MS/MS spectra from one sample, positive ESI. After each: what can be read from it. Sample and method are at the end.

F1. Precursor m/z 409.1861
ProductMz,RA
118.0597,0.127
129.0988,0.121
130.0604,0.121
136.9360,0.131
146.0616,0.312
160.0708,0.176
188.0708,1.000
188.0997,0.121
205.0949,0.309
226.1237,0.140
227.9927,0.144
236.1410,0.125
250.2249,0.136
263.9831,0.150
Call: Tentative composition C22H25N4O4+. Estimated probability 0.58. Eluted at 1.6 min.

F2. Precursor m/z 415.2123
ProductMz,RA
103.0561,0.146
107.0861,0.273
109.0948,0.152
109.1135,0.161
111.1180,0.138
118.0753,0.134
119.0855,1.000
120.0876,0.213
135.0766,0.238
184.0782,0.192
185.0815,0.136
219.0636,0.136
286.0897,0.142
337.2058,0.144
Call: Composition C24H31O6+; not identified further. A better scan would help confirm this. Much of the strong signal is not assigned to this ion. Eluted at 4.8 min.

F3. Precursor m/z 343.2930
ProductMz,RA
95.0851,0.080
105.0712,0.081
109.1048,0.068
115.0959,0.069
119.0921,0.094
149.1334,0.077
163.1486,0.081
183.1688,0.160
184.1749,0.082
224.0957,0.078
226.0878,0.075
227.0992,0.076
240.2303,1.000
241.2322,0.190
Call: Composition C19H39N2O3+; not identified further. A better scan would help confirm this. Estimated probability 0.96. Eluted at 5.1 min.

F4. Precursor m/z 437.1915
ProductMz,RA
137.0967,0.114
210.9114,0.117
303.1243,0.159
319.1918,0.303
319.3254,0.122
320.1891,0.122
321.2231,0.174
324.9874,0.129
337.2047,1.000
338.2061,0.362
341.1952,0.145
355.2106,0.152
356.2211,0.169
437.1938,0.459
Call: Tentative composition C24H30NaO6+. A better scan would help confirm this. Eluted at 5.3 min.

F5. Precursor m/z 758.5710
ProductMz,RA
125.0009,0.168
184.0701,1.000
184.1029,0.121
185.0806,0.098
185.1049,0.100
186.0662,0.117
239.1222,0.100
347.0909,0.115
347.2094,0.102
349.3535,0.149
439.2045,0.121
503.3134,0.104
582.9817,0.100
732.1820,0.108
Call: Peaks explained: 503.3134 C26H48O7P+, 185.0806 C9H13O4+. Tentative composition C42H81NO8P+. Eluted at 5.7 min.

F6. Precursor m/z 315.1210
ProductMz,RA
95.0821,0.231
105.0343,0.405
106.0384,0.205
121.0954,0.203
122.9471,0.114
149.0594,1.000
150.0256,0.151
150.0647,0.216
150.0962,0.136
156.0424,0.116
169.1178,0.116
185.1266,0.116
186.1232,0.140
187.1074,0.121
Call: Main product ions: 149.0594 C9H9O2+, 105.0343 C7H5O+. Tentative composition C16H20NaO5+. Eluted at 5.8 min.

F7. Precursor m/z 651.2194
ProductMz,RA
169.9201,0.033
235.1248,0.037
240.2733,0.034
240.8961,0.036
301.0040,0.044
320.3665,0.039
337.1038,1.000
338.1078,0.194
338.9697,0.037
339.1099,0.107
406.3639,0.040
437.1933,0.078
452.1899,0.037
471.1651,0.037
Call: Tentative composition C36H36NaO10+. Estimated probability 0.54. Eluted at 5.8 min.

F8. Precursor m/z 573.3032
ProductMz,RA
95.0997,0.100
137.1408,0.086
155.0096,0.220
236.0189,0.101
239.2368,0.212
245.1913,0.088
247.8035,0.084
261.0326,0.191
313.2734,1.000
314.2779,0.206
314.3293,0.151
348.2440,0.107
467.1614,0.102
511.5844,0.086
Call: Likely the lipid LPI 16:0 (C25H49O12P, [M+H]+). Estimated probability 0.74. Eluted at 5.9 min.

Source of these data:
Species named by the depositors: Pseudomonas aeruginosa group
Instrument: maXis
Setting: pH 7
Material: sputum culture in artificial CF medium
Study: WinCF pH Experiments
